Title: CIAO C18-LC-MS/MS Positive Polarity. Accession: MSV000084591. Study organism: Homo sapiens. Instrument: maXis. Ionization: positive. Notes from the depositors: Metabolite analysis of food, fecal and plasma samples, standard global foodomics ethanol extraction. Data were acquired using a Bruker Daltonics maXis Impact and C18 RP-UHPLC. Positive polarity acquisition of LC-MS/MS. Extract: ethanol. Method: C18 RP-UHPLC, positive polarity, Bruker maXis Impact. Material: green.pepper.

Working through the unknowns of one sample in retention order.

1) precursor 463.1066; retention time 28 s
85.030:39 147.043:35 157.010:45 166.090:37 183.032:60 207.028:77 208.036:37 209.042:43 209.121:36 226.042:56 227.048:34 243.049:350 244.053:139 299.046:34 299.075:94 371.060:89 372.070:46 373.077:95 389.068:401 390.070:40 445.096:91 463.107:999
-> Tentative composition C16H24NaO14+. Estimated probability 0.81.
Peak assignments: m/z 463.107 precursor; m/z 445.096 C16H22NaO13+ (loss of H2O); m/z 389.068 C13H18NaO12+ (loss of C3H6O2); m/z 373.077 C15H17O11+ (loss of CH7NaO3); m/z 372.070 C15H16O11+•; m/z 371.060 C13H16NaO11+ (loss of C3H8O3); m/z 299.075 C11H16NaO8+; m/z 243.049 C8H12NaO7+; m/z 209.042 C8H10NaO5+; m/z 207.028 C10H7O5+; m/z 157.010 C4H6NaO5+

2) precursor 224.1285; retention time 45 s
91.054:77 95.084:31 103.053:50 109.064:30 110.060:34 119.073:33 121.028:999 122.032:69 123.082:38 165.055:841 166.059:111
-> Likely formula C12H18NO3 ([M]+, ion C12H18NO3+). Estimated probability 0.75.
Peak assignments: m/z 165.055 C9H9O3+ (loss of C3H9N); m/z 121.028 C7H5O2+; m/z 103.053 C8H7+; m/z 91.054 C7H7+
Possible structures for C12H18NO3 [M]+ (probability): 4-Hydroxybenzoylcholine, C[N+](C)(C)CCOC(=O)c1ccc(O)cc1 30%; other 70%

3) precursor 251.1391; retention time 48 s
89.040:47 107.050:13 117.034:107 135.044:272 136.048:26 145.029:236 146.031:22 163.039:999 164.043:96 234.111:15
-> Likely Caffeoyl putrescin, NCCCCNC(=O)C=Cc1ccc(O)c(O)c1 (C13H18N2O3, [M+H]+). Likely class: Cinnamic acids and derivatives. Estimated probability 0.88.
Peak assignments: m/z 163.039 C9H7O3+ caffeoyl acylium; m/z 135.044 C8H7O2+ (piece *C=Cc1ccc(O)c(O)c1); m/z 117.034 C8H5O+; m/z 89.040 C7H5+
Possible structures for C13H18N2O3 [M+H]+ (probability): Caffeoyl putrescin, NCCCCNC(=O)C=Cc1ccc(O)c(O)c1 88%; other 12%

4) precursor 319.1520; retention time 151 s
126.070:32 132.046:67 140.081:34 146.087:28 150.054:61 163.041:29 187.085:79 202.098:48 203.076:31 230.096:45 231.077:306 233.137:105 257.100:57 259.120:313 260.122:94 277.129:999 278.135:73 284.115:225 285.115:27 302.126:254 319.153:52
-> Tentative composition C14H19N6O3+. Estimated probability 0.77.
Peak assignments: m/z 319.153 precursor; m/z 302.126 C14H16N5O3+ (loss of NH3); m/z 284.115 C14H14N5O2+ (loss of H2O + NH3); m/z 277.129 C13H17N4O3+ (loss of CH2N2); m/z 259.120 C13H15N4O2+ (loss of CH4N2O); m/z 231.077 C12H11N2O3+ (loss of C2H8N4); m/z 202.098 C11H12N3O+; m/z 132.046 C8H6NO+

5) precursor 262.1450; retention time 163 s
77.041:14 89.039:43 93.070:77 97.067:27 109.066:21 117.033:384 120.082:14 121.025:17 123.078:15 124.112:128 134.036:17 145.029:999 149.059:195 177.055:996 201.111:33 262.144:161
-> [M+H]+ of C15H19NO3; best candidate, uncertain: COc1cc(C=CC(=O)N2CCCCC2)ccc1O. Likely class: Cinnamic acids and derivatives. Estimated probability 0.69.
Peak assignments: m/z 262.144 precursor; m/z 177.055 C10H9O3+ (loss of C5H11N); m/z 149.059 C9H9O2+; m/z 145.029 C9H5O2+; m/z 124.112 C8H14N+; m/z 117.033 C8H5O+; m/z 93.070 C7H9+; m/z 89.039 C7H5+
Possible structures for C15H19NO3 [M+H]+ (probability): COc1cc(C=CC(=O)N2CCCCC2)ccc1O 69%; other 31%

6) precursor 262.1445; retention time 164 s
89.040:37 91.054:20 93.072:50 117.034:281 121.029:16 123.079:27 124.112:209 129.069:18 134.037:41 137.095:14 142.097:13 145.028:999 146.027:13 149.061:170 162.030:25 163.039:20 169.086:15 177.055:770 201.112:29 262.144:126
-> [M+H]+ of C15H19NO3; best candidate, uncertain: COc1cc(C=CC(=O)N2CCCCC2)ccc1O. Likely class: Cinnamic acids and derivatives. Estimated probability 0.69.
Peak assignments: m/z 262.144 precursor; m/z 177.055 C10H9O3+ (loss of C5H11N); m/z 149.061 C9H9O2+; m/z 145.028 C9H5O2+; m/z 124.112 C8H14N+; m/z 117.034 C8H5O+
Possible structures for C15H19NO3 [M+H]+ (probability): COc1cc(C=CC(=O)N2CCCCC2)ccc1O 69%; other 31%

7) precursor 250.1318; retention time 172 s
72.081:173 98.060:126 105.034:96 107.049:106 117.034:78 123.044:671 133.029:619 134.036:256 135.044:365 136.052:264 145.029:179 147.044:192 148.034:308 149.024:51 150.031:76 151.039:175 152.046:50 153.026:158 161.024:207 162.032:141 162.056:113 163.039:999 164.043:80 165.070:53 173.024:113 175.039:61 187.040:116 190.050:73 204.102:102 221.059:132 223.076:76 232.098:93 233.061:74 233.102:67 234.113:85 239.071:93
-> By mass alone: 72.081 C4H10N+. No formula scored well. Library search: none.

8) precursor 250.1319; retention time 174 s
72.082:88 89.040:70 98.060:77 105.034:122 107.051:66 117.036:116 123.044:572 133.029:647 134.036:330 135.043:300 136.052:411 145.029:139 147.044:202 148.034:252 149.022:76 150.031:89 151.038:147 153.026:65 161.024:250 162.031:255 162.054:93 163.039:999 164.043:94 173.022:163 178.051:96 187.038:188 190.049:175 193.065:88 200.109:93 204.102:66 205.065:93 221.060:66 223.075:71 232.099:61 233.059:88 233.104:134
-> Neutral losses: NH3 to 233.104. By mass alone: 98.060 C5H8NO+. No formula scored well. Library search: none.

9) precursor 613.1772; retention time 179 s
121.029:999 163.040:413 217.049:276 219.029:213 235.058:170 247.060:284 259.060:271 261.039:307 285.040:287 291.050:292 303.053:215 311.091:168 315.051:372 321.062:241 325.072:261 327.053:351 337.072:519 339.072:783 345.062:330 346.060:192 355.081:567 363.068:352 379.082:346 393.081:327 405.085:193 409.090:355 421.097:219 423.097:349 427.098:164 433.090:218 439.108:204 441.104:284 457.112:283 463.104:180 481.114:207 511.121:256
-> Tentatively O=C(CC(=O)c1c(O)c(C2OC(CO)C(O)C(O)C2O)c(O)c(C2OC(CO)C(O)C(O)C2O)c1O)c1ccc(O)cc1 or a related isomer (C27H32O16, [M+H]+). Estimated probability 0.52.
Peak assignments: m/z 481.114 C25H21O10+; m/z 463.104 C25H19O9+; m/z 441.104 C19H21O12+; m/z 439.108 C16H23O14+; m/z 421.097 C16H21O13+; m/z 393.081 C18H17O10+; m/z 355.081 C19H15O7+; m/z 345.062 C17H13O8+; m/z 339.072 C15H15O9+; m/z 337.072 C19H13O6+; m/z 325.072 C18H13O6+; m/z 321.062 C15H13O8+; m/z 315.051 C16H11O7+; m/z 311.091 C18H15O5+; m/z 291.050 C14H11O7+; m/z 285.040 C15H9O6+; m/z 261.039 C13H9O6+; m/z 259.060 C14H11O5+; m/z 247.060 C13H11O5+; m/z 219.029 C11H7O5+; m/z 163.040 C9H7O3+; m/z 121.029 C7H5O2+
Possible structures for C27H32O16 [M+H]+ (probability): O=C(CC(=O)c1c(O)c(C2OC(CO)C(O)C(O)C2O)c(O)c(C2OC(CO)C(O)C(O)C2O)c1O)c1ccc(O)cc1 41%; O=C1CC(O)(c2ccc(O)cc2)Oc2c1c(O)c(C1OC(CO)C(O)C(O)C1O)c(O)c2C1OC(CO)C(O)C(O)C1O 14%; other 45%

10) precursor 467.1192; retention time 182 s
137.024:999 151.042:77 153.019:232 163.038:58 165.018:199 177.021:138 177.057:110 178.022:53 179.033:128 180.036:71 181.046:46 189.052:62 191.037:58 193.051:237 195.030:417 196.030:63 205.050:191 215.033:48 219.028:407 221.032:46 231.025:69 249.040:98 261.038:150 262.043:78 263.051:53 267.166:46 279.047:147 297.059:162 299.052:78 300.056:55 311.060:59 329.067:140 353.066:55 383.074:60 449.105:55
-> Likely formula C21H22O12 ([M+H]+, ion C21H23O12+). This scan alone may not settle the call. Estimated probability 0.90.
Peak assignments: m/z 353.066 C19H13O7+; m/z 329.067 C17H13O7+; m/z 249.040 C12H9O6+; m/z 205.050 C11H9O4+; m/z 195.030 C9H7O5+; m/z 193.051 C10H9O4+; m/z 165.018 C8H5O4+; m/z 153.019 C7H5O4+; m/z 137.024 C7H5O3+

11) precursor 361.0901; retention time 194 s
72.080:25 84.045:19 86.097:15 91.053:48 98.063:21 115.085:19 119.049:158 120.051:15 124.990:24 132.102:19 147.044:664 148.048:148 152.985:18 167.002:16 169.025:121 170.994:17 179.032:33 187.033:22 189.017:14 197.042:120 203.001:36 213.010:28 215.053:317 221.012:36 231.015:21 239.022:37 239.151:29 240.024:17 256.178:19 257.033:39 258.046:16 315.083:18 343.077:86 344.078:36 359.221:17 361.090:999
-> [M+Na]+ of C16H18O8; probably O=C(C=Cc1ccc(O)cc1)OC1CC(O)(C(=O)O)CC(O)C1O or a near isomer. Likely class: Organooxygen compounds. This scan alone may not settle the call. Estimated probability 0.81.
Peak assignments: m/z 361.090 precursor; m/z 215.053 C7H12NaO6+; m/z 197.042 C7H10NaO5+; m/z 179.032 C7H8NaO4+; m/z 147.044 C9H7O2+; m/z 119.049 C8H7O+; m/z 91.053 C7H7+
Possible structures for C16H18O8 [M+Na]+ (probability): O=C(C=Cc1ccc(O)cc1)OC1CC(O)(C(=O)O)CC(O)C1O 18%; 4-P-Coumaroylquinic acid, O=C(C=Cc1ccc(O)cc1)OC1C(O)CC(O)(C(=O)O)CC1O 10%; O=C(C=Cc1ccc(O)cc1)OC(=O)C1(O)CC(O)C(O)C(O)C1 3%; other 69%

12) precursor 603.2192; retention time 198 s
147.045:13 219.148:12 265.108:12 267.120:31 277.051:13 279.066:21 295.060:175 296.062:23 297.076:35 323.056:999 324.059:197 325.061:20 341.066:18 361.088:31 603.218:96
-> Ranked ion formulas (unconfirmed): C29H35N2O12+, score 0.32. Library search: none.

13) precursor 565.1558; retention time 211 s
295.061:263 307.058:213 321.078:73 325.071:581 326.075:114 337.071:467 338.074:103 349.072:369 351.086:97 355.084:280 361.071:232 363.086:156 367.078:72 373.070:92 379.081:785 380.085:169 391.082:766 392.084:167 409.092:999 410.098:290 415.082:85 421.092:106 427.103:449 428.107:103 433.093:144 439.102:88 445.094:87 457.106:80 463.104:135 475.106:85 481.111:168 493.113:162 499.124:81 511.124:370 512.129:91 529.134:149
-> The ion is C26H29O14+. This scan alone may not settle the call.

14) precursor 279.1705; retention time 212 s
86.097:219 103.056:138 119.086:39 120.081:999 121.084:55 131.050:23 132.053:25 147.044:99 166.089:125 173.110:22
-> Tentatively H-Phe-Leu-OH, CC(C)CC(NC(=O)C(N)Cc1ccccc1)C(=O)O or a related isomer (C15H22N2O3, [M+H]+). Likely class: Carboxylic acids and derivatives. Estimated probability 0.54.
Peak assignments: m/z 147.044 C9H7O2+; m/z 120.081 C8H10N+; m/z 86.097 C5H12N+

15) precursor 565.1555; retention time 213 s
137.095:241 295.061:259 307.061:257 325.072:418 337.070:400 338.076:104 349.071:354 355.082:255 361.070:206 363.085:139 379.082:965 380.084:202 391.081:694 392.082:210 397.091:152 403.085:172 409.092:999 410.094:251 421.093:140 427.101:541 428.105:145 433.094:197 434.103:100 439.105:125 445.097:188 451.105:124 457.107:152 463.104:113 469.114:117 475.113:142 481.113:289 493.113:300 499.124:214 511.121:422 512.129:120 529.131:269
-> The ion is C26H29O14+. This scan alone may not settle the call.

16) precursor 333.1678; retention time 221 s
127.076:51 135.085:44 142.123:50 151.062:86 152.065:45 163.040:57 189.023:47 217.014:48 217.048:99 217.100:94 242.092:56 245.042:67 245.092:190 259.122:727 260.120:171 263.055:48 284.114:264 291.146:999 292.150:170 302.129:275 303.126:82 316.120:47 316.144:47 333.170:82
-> Tentative composition C15H21N6O3+. Estimated probability 0.71.
Peak assignments: m/z 333.170 precursor; m/z 291.146 C14H19N4O3+ (loss of CH2N2); m/z 284.114 C14H14N5O2+ (loss of CH7NO); m/z 245.092 C13H13N2O3+ (loss of C2H8N4); m/z 163.040 C9H7O3+; m/z 151.062 C6H7N4O+; m/z 142.123 C8H16NO+; m/z 127.076 C7H11O2+
